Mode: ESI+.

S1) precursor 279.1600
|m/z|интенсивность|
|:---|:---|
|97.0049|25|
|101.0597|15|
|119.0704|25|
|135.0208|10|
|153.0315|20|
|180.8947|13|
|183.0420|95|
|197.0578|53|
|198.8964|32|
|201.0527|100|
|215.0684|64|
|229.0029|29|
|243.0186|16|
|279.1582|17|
Ion formula probably C16H23O4+. This scan alone may not settle the call. Some main peaks are unassigned, so the spectrum may be mixed. It comes off at 2.2 min.

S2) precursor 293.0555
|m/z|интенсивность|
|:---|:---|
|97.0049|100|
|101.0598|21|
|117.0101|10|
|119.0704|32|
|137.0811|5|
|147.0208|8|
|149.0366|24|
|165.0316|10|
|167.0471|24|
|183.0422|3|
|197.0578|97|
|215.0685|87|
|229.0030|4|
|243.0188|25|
Tentative formulas, best first: C7H19O8P2+ 0.52. If right, neutral C7H18O8P2, [M+H]+. Under C7H19O8P2+: peaks explained: 243.0188 C6H13O6P2+, 197.0578 C6H14O5P+, 167.0471 C5H12O4P+, 165.0316 C5H10O4P+, 149.0366 C5H10O3P+, 147.0208 C5H8O3P+, 137.0811 C5H13O4+, 119.0704 C5H11O3+, 101.0598 C5H9O2+, 97.0049 CH6O3P+. It comes off at 2.3 min.

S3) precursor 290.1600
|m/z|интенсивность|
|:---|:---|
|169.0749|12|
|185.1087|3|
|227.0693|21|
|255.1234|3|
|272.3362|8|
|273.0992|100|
Ion formula C13H24NO6+; adduct and structure open. This scan alone may not settle the call. Some main peaks are unassigned, so the spectrum may be mixed. It comes off at 1.9 min.

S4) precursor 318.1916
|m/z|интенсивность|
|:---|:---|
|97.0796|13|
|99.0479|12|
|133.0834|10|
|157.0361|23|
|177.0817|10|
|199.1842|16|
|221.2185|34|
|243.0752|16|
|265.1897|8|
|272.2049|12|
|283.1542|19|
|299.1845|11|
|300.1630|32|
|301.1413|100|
Ion formula C15H28NO6+; adduct and structure open. This scan alone may not settle the call. Some main peaks are unassigned, so the spectrum may be mixed. It comes off at 2.3 min.

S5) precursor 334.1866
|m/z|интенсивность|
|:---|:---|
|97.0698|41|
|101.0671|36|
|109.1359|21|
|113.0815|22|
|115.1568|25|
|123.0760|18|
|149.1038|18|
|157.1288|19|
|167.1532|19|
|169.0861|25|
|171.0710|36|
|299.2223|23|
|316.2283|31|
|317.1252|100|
Ion formula C15H28NO7+; adduct and structure open. This scan alone may not settle the call. Some main peaks are unassigned, so the spectrum may be mixed. It comes off at 2.1 min.

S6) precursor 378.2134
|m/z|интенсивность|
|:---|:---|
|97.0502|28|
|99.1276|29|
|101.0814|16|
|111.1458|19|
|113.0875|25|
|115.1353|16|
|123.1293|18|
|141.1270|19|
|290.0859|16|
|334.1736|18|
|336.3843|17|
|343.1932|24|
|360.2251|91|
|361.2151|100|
Ion formula probably C17H32NO8+. This scan alone may not settle the call. Some main peaks are unassigned, so the spectrum may be mixed. It comes off at 2.0 min.

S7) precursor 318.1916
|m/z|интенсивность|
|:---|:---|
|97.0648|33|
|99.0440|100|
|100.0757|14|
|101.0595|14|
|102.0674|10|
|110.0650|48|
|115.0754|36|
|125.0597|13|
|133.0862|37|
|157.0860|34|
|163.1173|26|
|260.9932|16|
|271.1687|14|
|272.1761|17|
Likely formula C15H24O6 ([M+NH4]+, ion C15H28NO6+). This scan alone may not settle the call. It comes off at 2.2 min.
Peak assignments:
  m/z 97.0648 C6H9O+
  m/z 99.0440 C5H7O2+
  m/z 101.0595 C5H9O2+
  m/z 115.0754 C6H11O2+
  m/z 125.0597 C7H9O2+ (loss of C8H19NO4)
  m/z 133.0862 C6H13O3+ (loss of C9H15NO3)
  m/z 157.0860 C8H13O3+ (loss of C7H15NO3)

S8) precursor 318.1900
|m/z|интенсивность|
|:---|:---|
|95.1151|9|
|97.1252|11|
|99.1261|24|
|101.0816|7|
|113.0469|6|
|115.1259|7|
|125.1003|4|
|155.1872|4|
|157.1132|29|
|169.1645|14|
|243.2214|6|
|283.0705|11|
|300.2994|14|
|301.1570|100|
Ion formula C15H28NO6+; adduct and structure open. This scan alone may not settle the call. Some main peaks are unassigned, so the spectrum may be mixed. It comes off at 1.8 min.

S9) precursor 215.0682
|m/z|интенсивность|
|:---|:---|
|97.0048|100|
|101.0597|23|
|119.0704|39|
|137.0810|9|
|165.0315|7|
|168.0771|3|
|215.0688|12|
Ion formula probably C6H16O6P+. Class: Organic phosphonic acids and derivatives. It comes off at 2.3 min.
Peak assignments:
  m/z 97.0048 CH6O3P+ (loss of C5H10O3)
  m/z 101.0597 C5H9O2+ (loss of CH7O4P)
  m/z 119.0704 C5H11O3+ (loss of CH5O3P)
  m/z 165.0315 C5H10O4P+ (loss of CH6O2)
  m/z 215.0688 C6H16O6P+ (precursor)

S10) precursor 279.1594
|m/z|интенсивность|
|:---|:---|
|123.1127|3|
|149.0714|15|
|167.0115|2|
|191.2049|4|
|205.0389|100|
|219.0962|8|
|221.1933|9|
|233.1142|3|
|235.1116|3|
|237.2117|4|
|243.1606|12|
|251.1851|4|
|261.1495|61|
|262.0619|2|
Ion formula probably C16H23O4+. Some main peaks are unassigned, so the spectrum may be mixed. It comes off at 1.8 min.

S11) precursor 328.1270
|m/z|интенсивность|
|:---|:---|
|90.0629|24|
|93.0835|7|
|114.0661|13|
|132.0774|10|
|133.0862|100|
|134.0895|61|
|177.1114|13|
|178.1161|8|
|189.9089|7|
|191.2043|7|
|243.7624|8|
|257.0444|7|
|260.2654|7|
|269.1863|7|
Fragments with one fitting formula: 133.0862 C6H13O3+, 114.0661 C4H8N3O+. Commonly read as 133.0862 (polyethylene glycol unit), though other structures fit. It comes off at 2.3 min.

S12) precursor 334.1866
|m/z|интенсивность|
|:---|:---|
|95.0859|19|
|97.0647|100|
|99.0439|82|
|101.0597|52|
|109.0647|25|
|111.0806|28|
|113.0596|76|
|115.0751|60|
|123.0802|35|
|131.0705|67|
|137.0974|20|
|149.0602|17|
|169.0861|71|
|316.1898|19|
Likely formula C15H24O7 ([M+NH4]+, ion C15H28NO7+). This scan alone may not settle the call. It comes off at 2.1 min.
Peak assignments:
  m/z 95.0859 C7H11+
  m/z 97.0647 C6H9O+
  m/z 99.0439 C5H7O2+
  m/z 101.0597 C5H9O2+
  m/z 109.0647 C7H9O+
  m/z 111.0806 C7H11O+
  m/z 113.0596 C6H9O2+
  m/z 115.0751 C6H11O2+
  m/z 123.0802 C8H11O+
  m/z 131.0705 C6H11O3+
  m/z 149.0602 C9H9O2+ (loss of C6H19NO5)
  m/z 169.0861 C9H13O3+ (loss of C6H15NO4)

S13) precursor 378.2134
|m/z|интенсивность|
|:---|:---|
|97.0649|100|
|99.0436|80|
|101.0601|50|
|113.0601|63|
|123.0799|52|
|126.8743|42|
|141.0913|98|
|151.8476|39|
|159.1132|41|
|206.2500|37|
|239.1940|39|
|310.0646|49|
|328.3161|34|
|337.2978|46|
Ion formula probably C17H32NO8+. This scan alone may not settle the call. It comes off at 2.0 min.
Peak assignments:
  m/z 97.0649 C6H9O+
  m/z 99.0436 C5H7O2+
  m/z 101.0601 C5H9O2+
  m/z 113.0601 C6H9O2+
  m/z 123.0799 C8H11O+
  m/z 141.0913 C8H13O2+

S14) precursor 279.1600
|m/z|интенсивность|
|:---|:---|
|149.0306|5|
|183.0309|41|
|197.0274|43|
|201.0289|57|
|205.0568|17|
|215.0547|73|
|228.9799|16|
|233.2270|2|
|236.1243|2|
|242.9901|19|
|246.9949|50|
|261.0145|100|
Ion formula C16H23O4+; adduct and structure open. This scan alone may not settle the call. Some main peaks are unassigned, so the spectrum may be mixed. It comes off at 2.2 min.

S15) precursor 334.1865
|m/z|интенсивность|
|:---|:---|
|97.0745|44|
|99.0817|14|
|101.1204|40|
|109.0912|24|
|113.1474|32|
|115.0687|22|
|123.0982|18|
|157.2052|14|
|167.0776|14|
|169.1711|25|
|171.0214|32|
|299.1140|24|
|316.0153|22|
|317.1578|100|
Ion formula probably C15H28NO7+. This scan alone may not settle the call. It comes off at 1.9 min.

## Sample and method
Mass spectrometer: LTQ Velos ETD
Study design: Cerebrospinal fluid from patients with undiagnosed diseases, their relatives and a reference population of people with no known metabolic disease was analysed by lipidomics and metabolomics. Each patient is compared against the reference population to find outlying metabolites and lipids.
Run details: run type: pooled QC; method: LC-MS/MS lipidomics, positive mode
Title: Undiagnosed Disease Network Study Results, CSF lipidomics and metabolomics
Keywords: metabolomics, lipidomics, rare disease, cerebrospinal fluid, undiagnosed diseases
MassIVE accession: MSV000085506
